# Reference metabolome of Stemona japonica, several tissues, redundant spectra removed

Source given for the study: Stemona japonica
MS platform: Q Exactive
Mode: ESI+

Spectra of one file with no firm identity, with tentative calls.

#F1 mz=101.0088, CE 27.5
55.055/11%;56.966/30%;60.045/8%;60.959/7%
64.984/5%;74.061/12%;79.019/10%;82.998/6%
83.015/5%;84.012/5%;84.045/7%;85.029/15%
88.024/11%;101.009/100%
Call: Losses from the precursor: H2O to 82.998. No confident formula. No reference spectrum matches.

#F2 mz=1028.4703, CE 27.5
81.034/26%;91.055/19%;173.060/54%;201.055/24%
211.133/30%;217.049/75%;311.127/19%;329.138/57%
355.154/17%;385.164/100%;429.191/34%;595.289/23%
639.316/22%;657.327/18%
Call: Low-mass fragments fit 91.055 C7H7+. No confident formula. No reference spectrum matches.

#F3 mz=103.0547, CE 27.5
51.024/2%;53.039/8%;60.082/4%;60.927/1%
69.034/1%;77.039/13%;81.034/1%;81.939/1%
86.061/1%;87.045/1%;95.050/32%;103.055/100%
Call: Tentative composition C8H7+. This spectrum alone may not be enough to confirm it.

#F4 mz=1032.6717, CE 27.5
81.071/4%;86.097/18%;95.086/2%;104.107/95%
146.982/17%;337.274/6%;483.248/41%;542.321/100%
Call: Low-mass fragments fit 104.107 C5H14NO+, 86.097 C5H12N+. No confident formula. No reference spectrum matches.

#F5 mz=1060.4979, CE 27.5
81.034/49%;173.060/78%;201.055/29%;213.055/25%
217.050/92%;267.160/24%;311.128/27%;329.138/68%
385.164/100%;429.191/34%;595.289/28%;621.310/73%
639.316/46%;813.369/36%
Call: No confident formula. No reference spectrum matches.

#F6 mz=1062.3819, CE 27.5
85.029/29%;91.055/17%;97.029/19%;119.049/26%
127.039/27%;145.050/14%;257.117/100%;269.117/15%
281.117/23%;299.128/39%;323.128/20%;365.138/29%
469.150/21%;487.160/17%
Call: Low-mass fragments fit 145.050 C6H9O4+, 127.039 C6H7O3+, 97.029 C5H5O2+, 91.055 C7H7+, 85.029 C4H5O2+. No confident formula. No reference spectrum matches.

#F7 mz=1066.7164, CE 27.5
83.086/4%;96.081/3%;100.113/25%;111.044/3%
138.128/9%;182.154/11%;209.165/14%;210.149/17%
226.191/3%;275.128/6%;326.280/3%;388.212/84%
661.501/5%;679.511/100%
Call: Low-mass fragments fit 138.128 C9H16N+, 100.113 C6H14N+. No confident formula. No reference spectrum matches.

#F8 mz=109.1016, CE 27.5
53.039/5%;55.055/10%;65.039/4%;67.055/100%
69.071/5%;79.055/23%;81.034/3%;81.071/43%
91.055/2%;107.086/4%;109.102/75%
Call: Losses from the precursor: C2H4 to 81.071, C3H6 to 67.055. No confident formula. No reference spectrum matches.

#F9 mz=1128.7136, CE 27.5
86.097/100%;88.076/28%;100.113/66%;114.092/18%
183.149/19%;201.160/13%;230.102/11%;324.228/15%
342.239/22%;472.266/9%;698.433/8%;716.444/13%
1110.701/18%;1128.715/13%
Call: Tentatively Xylomyrocin K, CCC(C)C1NC(=O)C(C(C)C)NC(=O)C(C(C)C)N(C)C(=O)C(C(C)CC)NC(=O)C(C(C)O)N(C)C(=O)C(C(C)C)NC(=O)C(C(O)C(O)CO)OC(=O)C(CC(C)C)N(C)C(=O)C(C(C)CC)NC(=O)C(CO)NC1=O or a related isomer (C54H97N9O16, [M+H]+). Estimated probability 0.51.
Annotated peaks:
  86.097 C5H12N+
  88.076 C4H10NO+
  100.113 C6H14N+
  114.092 C6H12NO+
  183.149 C10H19N2O+
  201.160 C10H21N2O2+
  230.102 C10H16NO5+
  324.228 C17H30N3O3+
  342.239 C17H32N3O4+
  1110.701 C54H96N9O15+
  1128.715 C54H98N9O16+ precursor

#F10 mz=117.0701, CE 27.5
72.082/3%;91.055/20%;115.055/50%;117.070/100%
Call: Ion formula C9H9+; adduct and structure open.

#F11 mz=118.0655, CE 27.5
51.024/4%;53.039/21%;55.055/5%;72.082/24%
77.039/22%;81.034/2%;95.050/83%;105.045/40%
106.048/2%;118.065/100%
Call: No confident formula. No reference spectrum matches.

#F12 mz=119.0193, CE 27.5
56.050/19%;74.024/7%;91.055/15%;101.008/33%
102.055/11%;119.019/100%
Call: Losses from the precursor: H2O to 101.008. No confident formula. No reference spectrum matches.

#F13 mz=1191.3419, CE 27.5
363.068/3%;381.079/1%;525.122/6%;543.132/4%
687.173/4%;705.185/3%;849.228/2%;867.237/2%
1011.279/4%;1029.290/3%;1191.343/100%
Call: Losses from the precursor: C6H10O5 to 1029.290, C6H12O6 to 1011.279, C12H20O10 to 867.237. No confident formula. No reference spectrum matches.

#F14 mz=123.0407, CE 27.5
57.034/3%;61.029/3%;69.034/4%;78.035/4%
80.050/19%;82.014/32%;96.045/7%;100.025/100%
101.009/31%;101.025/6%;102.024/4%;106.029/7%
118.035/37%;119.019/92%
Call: Likely magnesium adduct ion: MgC4H7N2O+. Estimated probability 0.82.

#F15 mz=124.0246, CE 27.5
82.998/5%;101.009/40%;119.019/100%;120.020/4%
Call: Likely magnesium adduct ion: MgC4H6NO2+. Estimated probability 0.91.

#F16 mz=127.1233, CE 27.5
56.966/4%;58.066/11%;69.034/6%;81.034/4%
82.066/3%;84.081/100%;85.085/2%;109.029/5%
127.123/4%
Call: Tentative composition C7H15N2+. This spectrum alone may not be enough to confirm it. Estimated probability 0.68.
Annotated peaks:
  58.066 C3H8N+
  84.081 C5H10N+
  127.123 C7H15N2+ precursor

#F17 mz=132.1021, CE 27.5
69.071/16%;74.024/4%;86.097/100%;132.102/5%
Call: Tentatively Isoleucine, CCC(C)C(N)C(=O)O or a related isomer (C6H13NO2, [M+H]+). Estimated probability 0.53.
Annotated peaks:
  69.071 C5H9+
  74.024 C2H4NO2+
  86.097 C5H12N+
  132.102 C6H14NO2+ precursor
Possible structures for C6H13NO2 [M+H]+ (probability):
  Isoleucine, CCC(C)C(N)C(=O)O: 53%
  Leucine, CC(C)CC(N)C(=O)O: 9%
  Norleucine, CCCCC(N)C(=O)O: 3%
  other: 35%

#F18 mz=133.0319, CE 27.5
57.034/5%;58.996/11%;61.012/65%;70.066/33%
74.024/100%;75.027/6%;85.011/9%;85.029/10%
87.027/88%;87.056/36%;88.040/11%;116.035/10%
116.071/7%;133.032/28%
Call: Losses from the precursor: CH2O2 to 87.027, CH4S to 85.029. Low-mass fragments fit 87.056 C3H7N2O+. No confident formula. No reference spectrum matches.

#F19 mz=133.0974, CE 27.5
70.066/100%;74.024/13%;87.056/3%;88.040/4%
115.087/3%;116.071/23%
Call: Likely Ornithine, NCCCC(N)C(=O)O (C5H12N2O2, [M+H]+). Estimated probability 0.82.
Annotated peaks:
  70.066 C4H8N+
  74.024 C2H4NO2+
  116.071 C5H10NO2+
Possible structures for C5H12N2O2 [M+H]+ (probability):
  Ornithine, NCCCC(N)C(=O)O: 82%
  other: 18%

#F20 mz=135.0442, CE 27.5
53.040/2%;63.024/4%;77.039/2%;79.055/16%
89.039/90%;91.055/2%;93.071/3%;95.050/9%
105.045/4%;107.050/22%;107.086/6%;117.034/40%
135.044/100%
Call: Likely formula C8H6O2 ([M+H]+, ion C8H7O2+). Estimated probability 0.79.
Annotated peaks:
  63.024 C5H3+
  79.055 C6H7+
  89.039 C7H5+
  107.050 C7H7O+
  117.034 C8H5O+
  135.044 C8H7O2+ precursor
Possible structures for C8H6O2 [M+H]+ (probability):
  Phthalide, O=C1OCc2ccccc21: 5%
  cycloocta-2,5,7-triene-1,4-dione, O=c1ccccc(=O)cc1: 5%
  4H-1-benzofuran-2-one, O=C1C=C2CC=CC=C2O1: 4%
  Phthalaldehyde, O=Cc1ccccc1C=O: 3%
  other: 83%

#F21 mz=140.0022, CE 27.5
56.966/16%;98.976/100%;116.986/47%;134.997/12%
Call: Likely inorganic or metal-containing ion. Estimated probability 0.80.

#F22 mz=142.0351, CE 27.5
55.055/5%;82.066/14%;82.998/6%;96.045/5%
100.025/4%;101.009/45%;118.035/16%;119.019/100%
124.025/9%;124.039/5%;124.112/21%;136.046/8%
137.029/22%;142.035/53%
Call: Likely magnesium adduct ion: MgC4H8NO3+. Estimated probability 0.95.

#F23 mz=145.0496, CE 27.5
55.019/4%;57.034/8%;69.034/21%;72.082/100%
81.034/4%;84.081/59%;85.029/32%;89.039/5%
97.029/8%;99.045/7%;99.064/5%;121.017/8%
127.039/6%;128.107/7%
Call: Losses from the precursor: C2H4O2 to 85.029. Low-mass fragments fit 127.039 C6H7O3+, 99.045 C5H7O2+, 97.029 C5H5O2+, 85.029 C4H5O2+. No confident formula. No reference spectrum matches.

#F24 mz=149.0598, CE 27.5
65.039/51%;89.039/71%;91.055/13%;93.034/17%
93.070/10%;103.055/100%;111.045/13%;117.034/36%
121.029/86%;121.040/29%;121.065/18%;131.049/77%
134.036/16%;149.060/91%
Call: Tentative composition C9H9O2+. This spectrum alone may not be enough to confirm it. Estimated probability 0.62.
Annotated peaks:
  65.039 C5H5+
  89.039 C7H5+
  91.055 C7H7+
  93.034 C6H5O+
  93.070 C7H9+
  103.055 C8H7+
  111.045 C6H7O2+
  117.034 C8H5O+
  121.029 C7H5O2+
  121.065 C8H9O+
  131.049 C9H7O+
  134.036 C8H6O2+•
  149.060 C9H9O2+ precursor

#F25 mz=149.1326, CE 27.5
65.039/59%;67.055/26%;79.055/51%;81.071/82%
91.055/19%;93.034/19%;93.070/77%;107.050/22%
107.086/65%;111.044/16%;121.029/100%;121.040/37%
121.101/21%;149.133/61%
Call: Ion formula C11H17+; adduct and structure open. Estimated probability 1.00.
Annotated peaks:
  65.039 C5H5+
  67.055 C5H7+
  79.055 C6H7+
  81.071 C6H9+
  91.055 C7H7+
  93.070 C7H9+
  107.086 C8H11+
  121.101 C9H13+
  149.133 C11H17+ precursor

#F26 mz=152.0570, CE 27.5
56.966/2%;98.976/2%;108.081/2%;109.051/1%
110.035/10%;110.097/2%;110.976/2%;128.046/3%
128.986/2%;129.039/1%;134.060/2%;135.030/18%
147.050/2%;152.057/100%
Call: Tentative composition C5H6N5O+. This spectrum alone may not be enough to confirm it. Estimated probability 0.78.
Annotated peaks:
  109.051 C4H5N4+
  110.035 C4H4N3O+
  135.030 C5H3N4O+
  152.057 C5H6N5O+ precursor

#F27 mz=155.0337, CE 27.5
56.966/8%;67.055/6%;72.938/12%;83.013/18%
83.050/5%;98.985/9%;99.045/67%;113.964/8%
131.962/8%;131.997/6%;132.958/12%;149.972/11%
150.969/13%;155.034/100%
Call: Tentative composition C7H7O4+. Estimated probability 0.65.
Annotated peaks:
  67.055 C5H7+
  83.013 C4H3O2+
  83.050 C5H7O+
  99.045 C5H7O2+
  155.034 C7H7O4+ precursor

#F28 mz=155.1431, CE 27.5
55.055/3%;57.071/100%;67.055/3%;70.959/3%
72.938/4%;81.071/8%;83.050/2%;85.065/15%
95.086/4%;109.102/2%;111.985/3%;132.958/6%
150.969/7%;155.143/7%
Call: Tentative composition C10H19O+. This spectrum alone may not be enough to confirm it. Estimated probability 0.84.
Annotated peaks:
  57.071 C4H9+
  81.071 C6H9+
  85.065 C5H9O+
  155.143 C10H19O+ precursor

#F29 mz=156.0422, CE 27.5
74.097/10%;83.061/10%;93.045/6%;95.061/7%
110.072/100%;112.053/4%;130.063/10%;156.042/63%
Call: Low-mass fragments fit 93.045 C5H5N2+. No confident formula. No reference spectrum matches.
